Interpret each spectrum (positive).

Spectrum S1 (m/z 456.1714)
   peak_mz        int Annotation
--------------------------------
  456.1710        100 precursor
  279.1783         14 C12H24N4NaO2+
  390.2128         11 C17H29N5NaO4+ (H2S2 lost)
  372.2009          2
  134.0583          2 C6H9NNaO+
  265.9785          2
  180.8740          2
   53.9706          1
   60.0258          1
What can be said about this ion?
C17H31N5NaO4S2+; most likely C17H31N5O4S2 as [M+Na]+. No structure assigned. Another ion of the same compound would help confirm this. Retention time: 26 s.

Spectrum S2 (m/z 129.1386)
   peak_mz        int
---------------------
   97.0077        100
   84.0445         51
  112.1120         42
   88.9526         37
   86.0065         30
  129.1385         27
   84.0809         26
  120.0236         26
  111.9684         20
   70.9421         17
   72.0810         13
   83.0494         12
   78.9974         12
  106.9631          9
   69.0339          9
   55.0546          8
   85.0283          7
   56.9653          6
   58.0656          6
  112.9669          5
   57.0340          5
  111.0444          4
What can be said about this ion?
C7H17N2+; most likely C7H16N2 as [M+H]+. No structure assigned. Much of the strong signal is not assigned to this ion. Retention time: 26 s.

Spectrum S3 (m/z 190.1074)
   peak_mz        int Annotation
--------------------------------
  128.9508        100
   85.0649         88   C5H9O+
   86.0965         69  C5H12N+
  130.0501         60 C5H8NO3+ (C3H8O lost)
  146.9614         59
   60.0449         53  C2H6NO+
  148.0969         41 C6H14NO3+ (C2H2O lost)
  144.1020         40 C7H14NO2+ (CH2O2 lost)
  102.0912         32 C5H12NO+ (C3H4O3 lost)
   84.0807         27  C5H10N+
  149.9615         20
  130.0864         20 C6H12NO2+ (C2H4O2 lost)
  105.9348         20
   84.0444         18  C4H6NO+
  172.0972         17 C8H14NO3+ (H2O lost)
  123.9456         15
  121.9662         15
  154.0855         14 C8H12NO2+ (2 H2O lost)
  102.0548         14 C4H8NO2+ (C4H8O2 lost)
  167.9757         12
  105.9628         11
  166.9873         10
Which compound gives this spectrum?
The ion is C8H16NO4+. Class: Carboxylic acids and derivatives. Retention time: 27 s.

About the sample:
Sample origin: Mus musculus
Instrument: Q Exactive
Study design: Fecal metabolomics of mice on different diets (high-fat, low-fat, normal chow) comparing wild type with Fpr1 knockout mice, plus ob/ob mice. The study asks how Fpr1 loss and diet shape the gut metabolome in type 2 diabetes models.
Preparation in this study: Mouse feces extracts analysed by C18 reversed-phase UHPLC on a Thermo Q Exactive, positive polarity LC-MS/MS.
Sample metadata: medium: high-fat diet; material: feces; genotype: wild type
Project: SEED - Fpr1
